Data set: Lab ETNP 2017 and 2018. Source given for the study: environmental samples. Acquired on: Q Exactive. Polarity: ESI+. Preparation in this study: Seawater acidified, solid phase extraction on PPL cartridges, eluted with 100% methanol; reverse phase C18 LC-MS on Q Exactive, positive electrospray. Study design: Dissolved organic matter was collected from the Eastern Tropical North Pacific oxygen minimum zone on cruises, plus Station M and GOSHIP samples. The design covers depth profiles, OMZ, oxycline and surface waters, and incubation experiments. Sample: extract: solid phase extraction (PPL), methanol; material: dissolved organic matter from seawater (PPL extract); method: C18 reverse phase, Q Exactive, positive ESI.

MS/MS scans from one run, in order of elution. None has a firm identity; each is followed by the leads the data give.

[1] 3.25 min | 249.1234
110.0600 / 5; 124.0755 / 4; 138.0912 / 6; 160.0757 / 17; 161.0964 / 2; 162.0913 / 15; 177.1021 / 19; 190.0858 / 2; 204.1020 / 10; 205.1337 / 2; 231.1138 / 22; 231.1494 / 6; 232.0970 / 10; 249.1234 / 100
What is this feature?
Neutral losses: NH3 to 232.0970, H2O to 231.1138, CH3NO to 204.1020. Main product ions: 204.1020 C12H14NO2+, 177.1021 C10H13N2O+, 162.0913 C10H12NO+, 160.0757 C10H10NO+. The ion is C13H17N2O3+. Estimated probability 0.99.

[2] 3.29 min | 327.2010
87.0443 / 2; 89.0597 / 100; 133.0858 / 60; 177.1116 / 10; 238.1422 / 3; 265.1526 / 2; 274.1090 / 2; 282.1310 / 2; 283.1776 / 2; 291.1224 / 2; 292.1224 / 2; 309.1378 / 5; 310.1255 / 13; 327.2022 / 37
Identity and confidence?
Fragments: 133.0858 C6H13O3+, 89.0597 C4H9O2+. [M+H]+ of C14H30O8; a weak lead is heptaethylene glycol, OCCOCCOCCOCCOCCOCCOCCO or something close to it. Estimated probability 0.68.
Candidates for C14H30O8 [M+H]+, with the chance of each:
- heptaethylene glycol, OCCOCCOCCOCCOCCOCCOCCO (0.13)
- none of these (0.87)

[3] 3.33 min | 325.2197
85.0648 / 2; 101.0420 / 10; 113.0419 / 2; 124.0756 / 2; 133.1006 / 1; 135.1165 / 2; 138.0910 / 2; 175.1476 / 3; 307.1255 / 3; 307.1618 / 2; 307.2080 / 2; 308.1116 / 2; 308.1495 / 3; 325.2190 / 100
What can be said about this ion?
Neutral losses: H2O to 307.2080. Tentative formulas, best first: C19H33O2S+ (57% of fragment height). If C19H33O2S+: assigned ions: 307.2080 C19H31OS+, 175.1476 C13H19+, 135.1165 C10H15+, 113.0419 C6H9S+, 101.0420 C5H9S+, 85.0648 C5H9O+.
